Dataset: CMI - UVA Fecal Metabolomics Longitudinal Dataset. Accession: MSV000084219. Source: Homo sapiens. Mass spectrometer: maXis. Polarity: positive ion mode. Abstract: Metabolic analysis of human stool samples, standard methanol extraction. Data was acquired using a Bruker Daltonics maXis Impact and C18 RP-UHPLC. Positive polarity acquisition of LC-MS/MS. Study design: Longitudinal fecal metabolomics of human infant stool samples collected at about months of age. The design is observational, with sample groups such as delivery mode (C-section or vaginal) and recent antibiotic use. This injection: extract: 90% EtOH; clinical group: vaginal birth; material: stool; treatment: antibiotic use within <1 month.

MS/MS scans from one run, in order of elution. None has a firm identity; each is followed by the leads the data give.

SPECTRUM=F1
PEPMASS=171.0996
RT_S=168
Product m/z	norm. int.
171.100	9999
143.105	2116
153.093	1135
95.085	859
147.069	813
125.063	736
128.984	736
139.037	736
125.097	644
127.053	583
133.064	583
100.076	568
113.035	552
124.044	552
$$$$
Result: Losses from the precursor: CO to 143.105. Low-mass fragments fit 100.076 C5H10NO+, 95.085 C7H11+. Formula: undetermined. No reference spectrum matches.

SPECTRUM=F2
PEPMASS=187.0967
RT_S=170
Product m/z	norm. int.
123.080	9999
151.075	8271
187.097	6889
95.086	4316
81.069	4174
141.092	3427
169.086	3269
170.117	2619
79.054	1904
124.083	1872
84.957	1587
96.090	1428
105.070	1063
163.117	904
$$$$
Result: Ion C9H15O4+, likely [M+H]+ of C9H14O4; structure open. Confidence 0.86.
Peaks:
  79.054 C6H7+ (C3H8O4 lost)
  81.069 C6H9+ (C3H6O4 lost)
  95.086 C7H11+ (C2H4O4 lost)
  105.070 C8H9+ (CH6O4 lost)
  123.080 C8H11O+ (CH2O2 + H2O lost)
  151.075 C9H11O2+ (2 H2O lost)
  169.086 C9H13O3+ (H2O lost)
  187.097 C9H15O4+ precursor

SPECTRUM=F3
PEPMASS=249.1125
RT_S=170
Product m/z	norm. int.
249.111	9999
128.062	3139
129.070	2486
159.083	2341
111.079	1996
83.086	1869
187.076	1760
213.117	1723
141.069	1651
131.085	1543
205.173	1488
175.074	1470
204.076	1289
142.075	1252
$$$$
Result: Ion formula probably C14H17O4+.

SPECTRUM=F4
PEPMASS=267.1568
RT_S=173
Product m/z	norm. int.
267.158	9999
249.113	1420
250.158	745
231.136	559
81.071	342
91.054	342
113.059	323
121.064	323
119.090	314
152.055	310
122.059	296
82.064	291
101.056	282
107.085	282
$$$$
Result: Losses from the precursor: 2 H2O to 231.136. Low-mass fragments fit 107.085 C8H11+. Formula: undetermined. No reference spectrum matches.

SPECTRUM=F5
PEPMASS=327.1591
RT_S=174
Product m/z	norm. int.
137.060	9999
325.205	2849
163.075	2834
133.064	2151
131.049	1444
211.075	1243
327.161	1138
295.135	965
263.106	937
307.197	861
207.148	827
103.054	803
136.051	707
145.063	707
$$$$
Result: [M+H-2H2O]+ of C20H26O6; best candidate, uncertain: Secoisolariciresinol, COc1cc(CC(CO)C(CO)Cc2ccc(O)c(OC)c2)ccc1O. Confidence 0.59.
Candidates, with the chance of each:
  Secoisolariciresinol, COc1cc(CC(CO)C(CO)Cc2ccc(O)c(OC)c2)ccc1O as [M+H-2H2O]+, p=0.59
  3,4-Divanillyltetrahydrofuran, COc1cc(CC2COCC2Cc2ccc(O)c(OC)c2)ccc1O as [M+H-H2O]+, p=0.05
  CC=Cc1cc(OC)c2c(c1)C(C)C(c1ccc(O)c(OC)c1)O2 as [M+H]+, p=0.04
  none of these, p=0.32
Peaks:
  103.054 C8H7+
  131.049 C9H7O+ (C11H16O3 lost)
  133.064 C9H9O+ (C11H14O3 lost)
  137.060 C8H9O2+ (C12H14O2 lost)
  163.075 C10H11O2+ (C10H12O2 lost)
  211.075 C14H11O2+ (C6H12O2 lost)
  263.106 C18H15O2+ (C2H8O2 lost)
  327.161 C20H23O4+ precursor

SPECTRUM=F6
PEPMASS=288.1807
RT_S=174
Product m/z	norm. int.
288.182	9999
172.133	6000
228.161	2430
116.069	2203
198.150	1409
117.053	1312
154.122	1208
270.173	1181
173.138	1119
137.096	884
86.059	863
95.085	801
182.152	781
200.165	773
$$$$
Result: Composition C14H26NO5+; not identified further. This scan alone may not settle the call.

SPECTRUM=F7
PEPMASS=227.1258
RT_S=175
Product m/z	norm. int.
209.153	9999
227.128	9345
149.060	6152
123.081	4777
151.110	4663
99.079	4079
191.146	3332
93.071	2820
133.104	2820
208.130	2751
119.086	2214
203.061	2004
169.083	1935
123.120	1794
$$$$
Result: Formula: undetermined. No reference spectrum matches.

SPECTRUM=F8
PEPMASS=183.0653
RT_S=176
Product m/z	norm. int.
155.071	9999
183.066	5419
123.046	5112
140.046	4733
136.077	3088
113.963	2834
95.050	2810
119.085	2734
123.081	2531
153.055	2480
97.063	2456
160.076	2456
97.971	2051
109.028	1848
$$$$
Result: Losses from the precursor: CO to 155.071, CH2O to 153.055. Low-mass fragments fit 153.055 C8H9O3+, 95.050 C6H7O+. Formula: undetermined. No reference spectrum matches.

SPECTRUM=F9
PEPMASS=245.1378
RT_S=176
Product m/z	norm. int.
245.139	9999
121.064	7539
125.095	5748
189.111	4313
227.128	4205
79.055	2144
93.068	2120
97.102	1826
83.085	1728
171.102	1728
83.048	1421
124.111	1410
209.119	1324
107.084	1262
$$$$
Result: Ion formula probably C12H21O5+. This scan alone may not settle the call. Confidence 0.88.
Peaks:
  79.055 C6H7+ (C6H14O5 lost)
  83.048 C5H7O+ (C7H14O4 lost)
  83.085 C6H11+ (C6H10O5 lost)
  121.064 C8H9O+ (C4H12O4 lost)
  125.095 C8H13O+ (C4H8O4 lost)
  171.102 C9H15O3+ (C3H6O2 lost)
  189.111 C9H17O4+ (C3H4O lost)
  227.128 C12H19O4+ (H2O lost)
  245.139 C12H21O5+ precursor

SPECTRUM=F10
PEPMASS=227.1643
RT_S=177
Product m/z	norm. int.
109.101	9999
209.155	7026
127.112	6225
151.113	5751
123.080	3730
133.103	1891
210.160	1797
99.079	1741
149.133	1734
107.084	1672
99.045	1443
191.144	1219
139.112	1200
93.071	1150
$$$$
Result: Ion C13H23O3+, likely [M+H]+ of C13H22O3; structure open. This scan alone may not settle the call. Confidence 0.90.
Peaks:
  93.071 C7H9+ (C6H14O3 lost)
  99.045 C5H7O2+ (C8H16O lost)
  107.084 C8H11+ (C5H12O3 lost)
  109.101 C8H13+ (C5H10O3 lost)
  123.080 C8H11O+ (C5H12O2 lost)
  127.112 C8H15O+ (C5H8O2 lost)
  139.112 C9H15O+ (C4H8O2 lost)

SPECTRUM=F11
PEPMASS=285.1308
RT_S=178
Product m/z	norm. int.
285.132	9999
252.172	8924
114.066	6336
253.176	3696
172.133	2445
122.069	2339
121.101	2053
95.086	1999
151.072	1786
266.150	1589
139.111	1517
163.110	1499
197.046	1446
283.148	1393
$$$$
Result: Low-mass fragments fit 139.111 C9H15O+, 121.101 C9H13+, 114.066 C4H8N3O+. Formula: undetermined. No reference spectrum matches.

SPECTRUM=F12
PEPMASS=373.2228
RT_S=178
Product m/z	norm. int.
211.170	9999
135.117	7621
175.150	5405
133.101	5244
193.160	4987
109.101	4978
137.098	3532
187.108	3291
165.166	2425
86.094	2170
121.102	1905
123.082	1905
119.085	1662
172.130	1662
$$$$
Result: Ion C19H33O7+, likely [M+H]+ of C19H32O7; structure open.

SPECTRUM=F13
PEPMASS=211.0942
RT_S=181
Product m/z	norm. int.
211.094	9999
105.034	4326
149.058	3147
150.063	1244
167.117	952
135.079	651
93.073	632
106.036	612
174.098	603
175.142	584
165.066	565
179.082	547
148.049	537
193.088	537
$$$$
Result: Ion formula probably C9H16NaO4+. This scan alone may not settle the call.

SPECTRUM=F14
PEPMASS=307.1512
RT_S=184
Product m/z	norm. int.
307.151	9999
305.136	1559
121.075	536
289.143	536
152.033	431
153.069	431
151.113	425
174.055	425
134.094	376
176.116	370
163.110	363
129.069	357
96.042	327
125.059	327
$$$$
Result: Ion formula probably C15H24NaO5+.

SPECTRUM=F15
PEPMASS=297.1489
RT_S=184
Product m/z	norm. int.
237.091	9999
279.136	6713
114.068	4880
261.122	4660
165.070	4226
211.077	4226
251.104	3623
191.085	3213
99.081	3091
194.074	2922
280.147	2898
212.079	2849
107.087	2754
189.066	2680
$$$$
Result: Composition C19H21O3+; not identified further.

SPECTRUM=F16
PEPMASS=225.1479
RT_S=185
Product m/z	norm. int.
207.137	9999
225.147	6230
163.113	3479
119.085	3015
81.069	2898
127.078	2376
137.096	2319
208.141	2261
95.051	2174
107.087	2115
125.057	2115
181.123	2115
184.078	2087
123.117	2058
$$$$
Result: Composition C13H21O3+; not identified further. Some main peaks are unassigned, so the spectrum may be mixed.

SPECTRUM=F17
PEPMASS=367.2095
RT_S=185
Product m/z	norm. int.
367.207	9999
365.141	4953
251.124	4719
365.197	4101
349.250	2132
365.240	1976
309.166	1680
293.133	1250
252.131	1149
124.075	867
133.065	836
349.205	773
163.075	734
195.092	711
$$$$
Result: Ion formula probably C18H32NaO6+. This scan alone may not settle the call.

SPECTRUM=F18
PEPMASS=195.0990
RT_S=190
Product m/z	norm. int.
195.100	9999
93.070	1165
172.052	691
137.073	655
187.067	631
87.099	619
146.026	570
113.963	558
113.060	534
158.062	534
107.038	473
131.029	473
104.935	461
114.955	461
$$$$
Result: Low-mass fragments fit 113.060 C6H9O2+. Formula: undetermined. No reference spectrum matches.

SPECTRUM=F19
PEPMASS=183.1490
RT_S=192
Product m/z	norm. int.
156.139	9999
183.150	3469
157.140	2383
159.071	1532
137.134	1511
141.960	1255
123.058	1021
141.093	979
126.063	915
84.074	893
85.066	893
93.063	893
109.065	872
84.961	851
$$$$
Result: Ion formula probably C10H19N2O+. Confidence 0.57.
Peaks:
  109.065 C7H9O+ (C3H10N2 lost)
  156.139 C9H18NO+ (HCN lost)
  183.150 C10H19N2O+ precursor

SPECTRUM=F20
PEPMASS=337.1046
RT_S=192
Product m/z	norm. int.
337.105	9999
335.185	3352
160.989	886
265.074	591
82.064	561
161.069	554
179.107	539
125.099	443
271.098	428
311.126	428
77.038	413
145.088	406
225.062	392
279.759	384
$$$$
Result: Ion formula probably C18H18NaO5+. This scan alone may not settle the call.

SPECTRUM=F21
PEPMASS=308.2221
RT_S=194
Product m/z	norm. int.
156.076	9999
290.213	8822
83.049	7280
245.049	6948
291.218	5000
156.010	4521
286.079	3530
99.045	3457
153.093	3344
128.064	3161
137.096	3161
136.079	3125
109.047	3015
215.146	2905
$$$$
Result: Low-mass fragments fit 137.096 C9H13O+, 83.049 C5H7O+. Formula: undetermined. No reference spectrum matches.

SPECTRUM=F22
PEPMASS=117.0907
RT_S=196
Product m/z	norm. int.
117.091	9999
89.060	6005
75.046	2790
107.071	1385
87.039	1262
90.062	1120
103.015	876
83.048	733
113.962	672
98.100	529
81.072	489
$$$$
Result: Composition C6H13O2+; not identified further. This scan alone may not settle the call.

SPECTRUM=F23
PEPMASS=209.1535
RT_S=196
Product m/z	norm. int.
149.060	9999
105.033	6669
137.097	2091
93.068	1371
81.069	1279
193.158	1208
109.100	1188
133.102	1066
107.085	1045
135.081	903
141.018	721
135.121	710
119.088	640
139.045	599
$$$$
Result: Composition C13H21O2+; not identified further. Confidence 0.93.
Candidates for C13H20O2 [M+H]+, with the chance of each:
  CC(=O)C=CC12OC1(C)CCCC2(C)C, p=0.25
  CC1=CC(=O)CC(C)(C)C1C=CC(C)O, p=0.08
  Carvyl propionate, C=C(C)C1CC=C(C)C(OC(=O)CC)C1, p=0.04
  none of these, p=0.63
Peaks:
  81.069 C6H9+ (C7H12O2 lost)
  105.033 C7H5O+ (C6H16O lost)
  107.085 C8H11+ (C5H10O2 lost)
  109.100 C8H13+ (C5H8O2 lost)
  133.102 C10H13+ (C3H8O2 lost)
  135.081 C9H11O+ (C4H10O lost)
  137.097 C9H13O+ (C4H8O lost)

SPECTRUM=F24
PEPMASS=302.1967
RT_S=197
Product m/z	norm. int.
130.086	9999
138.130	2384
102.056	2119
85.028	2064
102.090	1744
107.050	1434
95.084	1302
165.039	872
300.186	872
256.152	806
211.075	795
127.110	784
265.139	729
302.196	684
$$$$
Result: Ion C15H28NO5+, likely [M+H]+ of C15H27NO5; structure open. Confidence 0.79.
Peaks:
  85.028 C4H5O2+
  102.056 C4H8NO2+
  130.086 C6H12NO2+ (C9H16O3 lost)
  302.196 C15H28NO5+ precursor

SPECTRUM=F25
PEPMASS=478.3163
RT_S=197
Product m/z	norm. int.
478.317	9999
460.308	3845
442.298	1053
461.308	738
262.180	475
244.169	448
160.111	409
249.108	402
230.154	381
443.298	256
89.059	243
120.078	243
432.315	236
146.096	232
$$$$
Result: Composition C27H44NO6+; not identified further. This scan alone may not settle the call.

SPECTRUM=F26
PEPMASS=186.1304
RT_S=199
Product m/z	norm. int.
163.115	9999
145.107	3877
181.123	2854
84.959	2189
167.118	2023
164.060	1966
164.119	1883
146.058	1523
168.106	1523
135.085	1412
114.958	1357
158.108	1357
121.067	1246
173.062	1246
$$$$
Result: Formula: undetermined. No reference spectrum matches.

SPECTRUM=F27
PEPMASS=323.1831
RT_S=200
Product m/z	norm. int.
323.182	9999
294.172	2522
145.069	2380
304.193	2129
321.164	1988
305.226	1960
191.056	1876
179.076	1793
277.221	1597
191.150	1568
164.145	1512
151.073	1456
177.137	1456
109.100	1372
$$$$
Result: Ion formula probably C16H28NaO5+. The call may need more than this one scan. Some main peaks are unassigned, so the spectrum may be mixed.

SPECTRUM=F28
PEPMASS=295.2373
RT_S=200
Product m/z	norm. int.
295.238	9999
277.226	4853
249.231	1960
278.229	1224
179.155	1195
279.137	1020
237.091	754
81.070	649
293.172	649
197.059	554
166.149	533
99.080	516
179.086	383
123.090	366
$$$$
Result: Ion formula probably C17H31N2O2+. Confidence 0.61.
Peaks:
  81.070 C6H9+
  99.080 C6H11O+ (C11H20N2O lost)
  249.231 C16H29N2+ (CH2O2 lost)
  277.226 C17H29N2O+ (H2O lost)
  295.238 C17H31N2O2+ precursor

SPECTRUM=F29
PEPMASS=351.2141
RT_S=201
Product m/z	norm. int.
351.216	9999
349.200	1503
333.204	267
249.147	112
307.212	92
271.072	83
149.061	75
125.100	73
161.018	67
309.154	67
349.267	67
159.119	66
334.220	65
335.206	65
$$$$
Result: Losses from the precursor: H2O to 333.204. Formula candidates: C18H32NaO5+ (score 0.20, explains 43%). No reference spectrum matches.
